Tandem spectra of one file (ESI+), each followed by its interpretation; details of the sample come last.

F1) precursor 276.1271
'85.0287' '100' [C4H5O2+]
'115.0214' '19' [C5H7OS+]
'121.1016' '5' [C9H13+]
'217.0537' '14' [C9H13O4S+ loss of C3H9N]
'218.1086' '11'
'235.1703' '5'
'258.1520' '5'
Annotation: Best ion formula, uncertain: C12H22NO4S+. Confidence 0.88. Retention 149 s.

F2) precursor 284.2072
'89.0599' '60' [C4H9O2+]
'133.0862' '54' [C6H13O3+]
'151.0970' '6' [C6H15O4+]
'177.1124' '9'
'195.1230' '4' [C8H19O5+ loss of C4H11NO]
'239.1494' '100' [C10H23O6+ loss of C2H7N]
Annotation: [M+NH4]+ of C12H26O6; best candidate, uncertain: 3,6,9,12,15-Pentaoxaheptadecan-1-ol, CCOCCOCCOCCOCCOCCO. Confidence 0.55. Retention 150 s.
Ranked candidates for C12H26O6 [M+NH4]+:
  0.55 3,6,9,12,15-Pentaoxaheptadecan-1-ol, CCOCCOCCOCCOCCOCCO
  0.45 something else

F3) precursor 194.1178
'107.0494' '4' [C7H7O+ loss of C4H9NO]
'124.0508' '5'
'130.0170' '2'
'135.0443' '48' [C8H7O2+ loss of C3H9N]
'141.9707' '2'
'148.0756' '2' [C9H10NO+ loss of C2H6O]
'152.0707' '1'
'162.0917' '1'
'166.0864' '2' [C9H12NO2+ loss of C2H4]
'170.9731' '4'
'176.0708' '3'
'176.1067' '8' [C11H14NO+ loss of H2O]
'194.1182' '100' [precursor]
Annotation: C11H16NO2+; most likely C11H15NO2 as [M+H]+. No structure assigned. Confidence 0.84. Retention 152 s.
Ranked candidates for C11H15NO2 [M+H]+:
  0.13 2-phenyl-2-(propylamino)acetic acid, CCCNC(C(=O)O)c1ccccc1
  0.07 2-phenyl-2-(trimethylazaniumyl)acetate, C[N+](C)(C)C(C(=O)[O-])c1ccccc1
  0.80 something else

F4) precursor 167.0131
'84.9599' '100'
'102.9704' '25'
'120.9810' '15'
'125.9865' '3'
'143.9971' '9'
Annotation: Reads as inorganic or metal-containing ion. Confidence 0.80. Retention 153 s.

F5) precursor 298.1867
'87.0443' '56' [C4H7O2+]
'89.0600' '8' [C4H9O2+]
'97.0285' '4'
'103.0391' '15' [C4H7O3+]
'121.0862' '4' [C5H13O3+]
'131.0704' '11' [C6H11O3+]
'133.0864' '10' [C6H13O3+]
'136.0620' '100'
'147.0648' '3'
'175.0971' '7'
'200.1283' '9' [C10H18NO3+ loss of C2H10O4]
'207.1239' '8' [C9H19O5+ loss of C3H9NO2]
'235.1183' '5' [C10H19O6+ loss of C2H9NO]
'252.0874' '4'
'253.1293' '23' [C10H21O7+ loss of C2H7N]
'262.0712' '3'
'262.1111' '3'
'263.1295' '4'
'280.0845' '5'
'280.1218' '7'
'280.1546' '4'
'280.1938' '3'
'294.3633' '3'
Annotation: C12H28NO7+; most likely C12H24O7 as [M+NH4]+. No structure assigned. Confidence 0.90. Retention 156 s.
Ranked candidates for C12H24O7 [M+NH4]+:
  0.07 O=CCOCCOCCOCCOCCOCCO
  0.05 1,4,7,10,13,16-hexaoxacyclooctadecan-2-ol, OC1COCCOCCOCCOCCOCCO1
  0.88 something else

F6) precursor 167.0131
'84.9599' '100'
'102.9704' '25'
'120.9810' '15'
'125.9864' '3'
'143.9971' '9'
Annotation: Reads as inorganic or metal-containing ion. Confidence 0.80. Retention 159 s.

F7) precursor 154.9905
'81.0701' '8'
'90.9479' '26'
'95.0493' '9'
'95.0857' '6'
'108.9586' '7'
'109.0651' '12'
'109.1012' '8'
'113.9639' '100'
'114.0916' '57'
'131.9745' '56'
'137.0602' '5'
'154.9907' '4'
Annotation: Probably not a sample metabolite as such: iron adduct ion, FeC4H7N2O+. Confidence 0.92. Retention 159 s.

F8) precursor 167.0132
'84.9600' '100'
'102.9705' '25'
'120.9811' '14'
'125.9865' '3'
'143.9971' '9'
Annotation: Reads as inorganic or metal-containing ion. Confidence 0.80. Retention 169 s.

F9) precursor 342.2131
'77.0599' '4' [C3H9O2+]
'87.0443' '32' [C4H7O2+]
'89.0599' '31' [C4H9O2+]
'103.0392' '100' [C4H7O3+]
'103.0757' '8' [C5H11O2+]
'131.0709' '5' [C6H11O3+]
'133.0863' '30' [C6H13O3+]
'136.0773' '5'
'147.0655' '43' [C6H11O4+]
'151.0966' '8' [C6H15O4+]
'163.0969' '34' [C7H15O4+]
'172.8762' '5'
'191.0918' '75'
'192.1027' '4'
'235.1174' '7'
'278.1040' '7'
'279.1451' '67' [C12H23O7+ loss of C2H9NO]
'280.1167' '8'
'297.1553' '54' [C12H25O8+ loss of C2H7N]
'306.1354' '5'
'307.0865' '4'
'307.1227' '7'
'317.1106' '4'
'324.1093' '16'
'324.1444' '6'
'325.1335' '5'
'342.2176' '30'
Annotation: C14H32NO8+; most likely C14H28O8 as [M+NH4]+. No structure assigned. Confidence 0.88. Retention 171 s.
Ranked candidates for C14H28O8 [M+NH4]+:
  0.07 CCOC(=O)COCCOCCOCCOCCOCCO
  0.05 CCOC(COCCOCCOCCOCC(=O)O)OCC (in silico)
  0.88 something else

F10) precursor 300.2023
'89.0599' '100' [C4H9O2+ from *CCOCCO]
'133.0861' '58' [C6H13O3+ from *CCOCCOCCO]
'177.1124' '17'
'195.1230' '4'
'239.1494' '3'
'283.1757' '41' [C12H27O7+ loss of NH3]
Annotation: Likely Hexaethylene glycol, OCCOCCOCCOCCOCCOCCO (C12H26O7, [M+NH4]+). Confidence 0.77. Retention 174 s.
Ranked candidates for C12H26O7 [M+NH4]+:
  0.77 Hexaethylene glycol, OCCOCCOCCOCCOCCOCCO
  0.23 something else

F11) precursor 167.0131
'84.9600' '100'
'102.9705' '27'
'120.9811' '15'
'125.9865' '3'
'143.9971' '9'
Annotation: Reads as inorganic or metal-containing ion. Confidence 0.80. Retention 175 s.

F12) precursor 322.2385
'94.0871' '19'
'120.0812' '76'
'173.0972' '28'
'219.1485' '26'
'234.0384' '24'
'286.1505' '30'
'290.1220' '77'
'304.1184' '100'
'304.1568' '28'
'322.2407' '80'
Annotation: Best ion formula, uncertain: C19H32NO3+. Retention 177 s.

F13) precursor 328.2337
'87.0444' '8' [C4H7O2+]
'88.0686' '5'
'89.0599' '100' [C4H9O2+]
'103.0393' '56' [C4H7O3+]
'131.0705' '7' [C6H11O3+]
'133.0862' '61' [C6H13O3+]
'147.0643' '7'
'158.1185' '11' [C8H16NO2+]
'177.1122' '27' [C8H17O4+]
'190.0876' '6'
'269.1594' '7' [C11H25O7+ loss of C3H9N]
'280.1318' '6'
'282.0968' '8'
'283.1311' '7'
'283.1429' '6'
'283.1758' '80' [C12H27O7+ loss of C2H7N]
'292.0838' '7'
'292.1167' '8'
'297.1553' '16'
'310.1252' '6'
'311.1165' '14'
Annotation: C14H34NO7+; most likely C14H30O7 as [M+NH4]+. No structure assigned. Confidence 0.88. Retention 180 s.

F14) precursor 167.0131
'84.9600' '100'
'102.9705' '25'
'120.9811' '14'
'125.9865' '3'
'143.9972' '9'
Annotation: Reads as inorganic or metal-containing ion. Confidence 0.80. Retention 181 s.

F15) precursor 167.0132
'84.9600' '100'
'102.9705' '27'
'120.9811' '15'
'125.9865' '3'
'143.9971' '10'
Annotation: Reads as inorganic or metal-containing ion. Confidence 0.80. Retention 186 s.

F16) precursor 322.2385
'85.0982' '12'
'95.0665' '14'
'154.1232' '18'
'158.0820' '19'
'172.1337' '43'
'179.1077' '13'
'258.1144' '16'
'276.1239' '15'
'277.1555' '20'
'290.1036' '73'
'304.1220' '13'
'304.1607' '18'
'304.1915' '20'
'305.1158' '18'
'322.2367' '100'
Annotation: Best ion formula, uncertain: C19H32NO3+. A better scan would help confirm this. Retention 186 s.

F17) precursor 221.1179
'91.0545' '6' [C7H7+]
'105.0700' '5' [C8H9+]
'107.0857' '3'
'119.0861' '7' [C9H11+]
'123.0808' '4'
'131.0859' '3'
'133.0651' '4'
'133.1015' '9' [C10H13+ loss of C3H4O3]
'137.0600' '12' [C8H9O2+ loss of C5H8O]
'146.0841' '4'
'147.0808' '6' [C10H11O+ loss of C3H6O2]
'147.1172' '6' [C11H15+ loss of C2H2O3]
'157.1018' '3'
'159.0804' '4'
'161.0604' '4'
'161.0965' '91' [C11H13O+ loss of C2H4O2]
'161.1328' '4'
'165.0552' '53' [C9H9O3+ loss of C4H8]
'175.0755' '6' [C11H11O2+ loss of C2H6O]
'175.1111' '24' [C12H15O+ loss of CH2O2]
'175.1263' '8'
'179.1070' '47' [C11H15O2+ loss of C2H2O]
'188.0954' '4'
'193.1227' '7' [C12H17O2+ loss of CO]
'203.0714' '6'
'203.1196' '100'
'221.1167' '38' [precursor]
Annotation: Ion formula C13H17O3+; adduct and structure open. Confidence 1.00. Retention 187 s.

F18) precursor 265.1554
'93.0702' '2' [C7H9+]
'119.0857' '2' [C9H11+]
'120.0814' '2' [C8H10N+]
'123.0806' '2' [C8H11O+]
'131.0861' '2' [C10H11+]
'135.0806' '2' [C9H11O+]
'138.1031' '3'
'145.1017' '3' [C11H13+]
'149.0966' '3' [C10H13O+]
'159.1170' '2' [C12H15+]
'161.0965' '2' [C11H13O+]
'163.0758' '3' [C10H11O2+]
'165.0913' '2' [C10H13O2+]
'173.0962' '2' [C12H13O+ loss of C2H8N2O2]
'177.0907' '2' [C11H13O2+ loss of C3H8N2O]
'191.0706' '2' [C11H11O3+ loss of C3H10N2]
'191.1073' '3' [C12H15O2+ loss of C2H6N2O]
'201.1279' '2'
'205.1220' '3' [C13H17O2+ loss of CH4N2O]
'219.1010' '3'
'219.1497' '6' [C13H19N2O+ loss of CH2O2]
'220.0989' '2'
'247.1076' '7'
'247.1455' '38' [C14H19N2O2+ loss of H2O]
'247.1707' '3'
'248.0914' '2'
'248.1294' '3' [C14H18NO3+ loss of NH3]
'265.1557' '100' [precursor]
Annotation: Best ion formula, uncertain: C14H21N2O3+. Confidence 0.87. Retention 187 s.

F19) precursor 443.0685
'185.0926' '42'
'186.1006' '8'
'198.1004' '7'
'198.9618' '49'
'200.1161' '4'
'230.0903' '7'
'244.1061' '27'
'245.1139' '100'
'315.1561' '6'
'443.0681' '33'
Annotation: Formula candidates: C18H20ClN2O7S+ (87% of fragment height). Retention 191 s.

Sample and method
Source given for the study: environmental samples
Mass spectrometer: Q Exactive
Study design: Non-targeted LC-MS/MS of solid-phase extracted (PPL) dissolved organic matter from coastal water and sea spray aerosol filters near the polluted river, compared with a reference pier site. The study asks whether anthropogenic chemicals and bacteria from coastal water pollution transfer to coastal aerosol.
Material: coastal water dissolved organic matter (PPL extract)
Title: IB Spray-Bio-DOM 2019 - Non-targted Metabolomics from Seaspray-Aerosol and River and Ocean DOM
